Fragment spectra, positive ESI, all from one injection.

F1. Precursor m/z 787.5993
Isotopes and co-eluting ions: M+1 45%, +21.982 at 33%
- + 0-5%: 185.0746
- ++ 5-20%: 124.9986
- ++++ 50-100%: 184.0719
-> Tentative composition C44H85NO8P+. Likely class: Glycerophospholipids. What was isolated is the M+1 isotope of that ion. Observed at 76 s. Collision energy 61.

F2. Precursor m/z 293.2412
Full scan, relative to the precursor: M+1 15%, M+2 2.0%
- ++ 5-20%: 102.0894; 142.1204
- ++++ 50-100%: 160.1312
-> [M+H]+ of C14H32N2O4; best candidate, uncertain: Edetol, CC(O)CN(CCN(CC(C)O)CC(C)O)CC(C)O. Likely class: Organonitrogen compounds. Observed at 76 s. Collision energy 21.
Fragment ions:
- m/z 160.1312 C8H18NO2+
- m/z 142.1204 C8H16NO+
- m/z 102.0894 C5H12NO+
Candidates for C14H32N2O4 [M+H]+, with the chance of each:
- 53% Edetol, CC(O)CN(CCN(CC(C)O)CC(C)O)CC(C)O
- 47% other

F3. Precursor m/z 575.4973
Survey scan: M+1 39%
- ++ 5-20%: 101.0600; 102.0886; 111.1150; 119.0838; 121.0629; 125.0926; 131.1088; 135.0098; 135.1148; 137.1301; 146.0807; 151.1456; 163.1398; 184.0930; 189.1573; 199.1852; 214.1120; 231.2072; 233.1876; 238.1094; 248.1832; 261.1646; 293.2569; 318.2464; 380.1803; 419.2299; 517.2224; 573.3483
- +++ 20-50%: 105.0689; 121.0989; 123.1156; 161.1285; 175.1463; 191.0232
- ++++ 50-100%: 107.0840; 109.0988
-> By mass alone: 123.1156 C9H15+, 119.0838 C9H11+, 107.0840 C8H11+, 105.0689 C8H9+. Formula: undetermined. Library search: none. Observed at 77 s. Collision energy 44.

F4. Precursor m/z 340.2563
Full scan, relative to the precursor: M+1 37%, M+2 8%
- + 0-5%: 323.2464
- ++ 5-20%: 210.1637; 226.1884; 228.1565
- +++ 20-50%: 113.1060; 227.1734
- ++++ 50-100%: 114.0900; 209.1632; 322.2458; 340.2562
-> Tentatively O=C1CCCCCNC(=O)CCCCCNC(=O)CCCCCN1 or a related isomer (C18H33N3O3, [M+H]+). Likely class: Lactams. Observed at 78 s. Collision energy 25.
Fragment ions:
- m/z 340.2562 C18H34N3O3+ precursor
- m/z 322.2458 C18H32N3O2+ (H2O lost)
- m/z 228.1565 C12H22NO3+
- m/z 227.1734 C12H23N2O2+
- m/z 226.1884 C12H24N3O+
- m/z 209.1632 C12H21N2O+
- m/z 114.0900 C6H12NO+
- m/z 113.1060 C6H13N2+
Candidates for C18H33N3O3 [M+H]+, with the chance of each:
- 42% O=C1CCCCCNC(=O)CCCCCNC(=O)CCCCCN1
- 58% other

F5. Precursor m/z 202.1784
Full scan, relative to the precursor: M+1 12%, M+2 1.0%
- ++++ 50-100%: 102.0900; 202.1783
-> [M+H]+ of C11H23NO2, probably 4-Hydroxy-1-(2-hydroxyethyl)-2,2,6,6-tetramethylpiperidine, CC1(C)CC(O)CC(C)(C)N1CCO. Likely class: Piperidines. Observed at 83 s. Collision energy 14.
Fragment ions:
- m/z 202.1783 C11H24NO2+ precursor
- m/z 102.0900 C5H12NO+
Candidates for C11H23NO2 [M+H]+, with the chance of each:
- 71% 4-Hydroxy-1-(2-hydroxyethyl)-2,2,6,6-tetramethylpiperidine, CC1(C)CC(O)CC(C)(C)N1CCO
- 3% 1-(2-hydroxyethyl)-2,2,5,6-tetramethylpiperidin-4-ol, CC1C(O)CC(C)(C)N(CCO)C1C
- 26% other

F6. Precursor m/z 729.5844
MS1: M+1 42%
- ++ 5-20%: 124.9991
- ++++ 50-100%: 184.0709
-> Ion C41H82N2O6P+, likely [M+H]+ of C41H81N2O6P; structure open. Likely class: Sphingolipids. Observed at 86 s. Collision energy 55.9.
Fragment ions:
- m/z 184.0709 C5H15NO4P+
- m/z 124.9991 C2H6O4P+

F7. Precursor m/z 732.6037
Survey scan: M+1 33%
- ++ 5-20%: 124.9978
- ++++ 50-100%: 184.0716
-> The ion is C41H84N2O6P+. Likely class: Sphingolipids. What was isolated is the M+1 isotope of that ion. Observed at 92 s. Collision energy 56.

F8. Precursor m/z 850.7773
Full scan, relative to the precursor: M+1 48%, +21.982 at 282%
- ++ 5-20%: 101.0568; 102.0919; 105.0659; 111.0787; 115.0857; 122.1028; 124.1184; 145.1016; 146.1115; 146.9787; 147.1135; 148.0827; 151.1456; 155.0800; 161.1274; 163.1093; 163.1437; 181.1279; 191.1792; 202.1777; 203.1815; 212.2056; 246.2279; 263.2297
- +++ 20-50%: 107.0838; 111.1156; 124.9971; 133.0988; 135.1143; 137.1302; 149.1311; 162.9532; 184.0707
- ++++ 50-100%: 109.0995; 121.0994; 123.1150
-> By mass alone: 155.0800 C7H11N2O2+, 149.1311 C11H17+, 123.1150 C9H15+, 121.0994 C9H13+, 115.0857 C5H11N2O+, 111.1156 C8H15+, 109.0995 C8H13+. Formula: undetermined. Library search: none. Observed at 92 s. Collision energy 65.6.

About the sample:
Organism or sample type: Homo sapiens
Instrument: Agilent 6550 QTOF
Run details: clinical group: unexplained infertility; method: HILIC positive mode; material: follicular fluid; sample source: Follicular fluid; fertility status: UI
Title: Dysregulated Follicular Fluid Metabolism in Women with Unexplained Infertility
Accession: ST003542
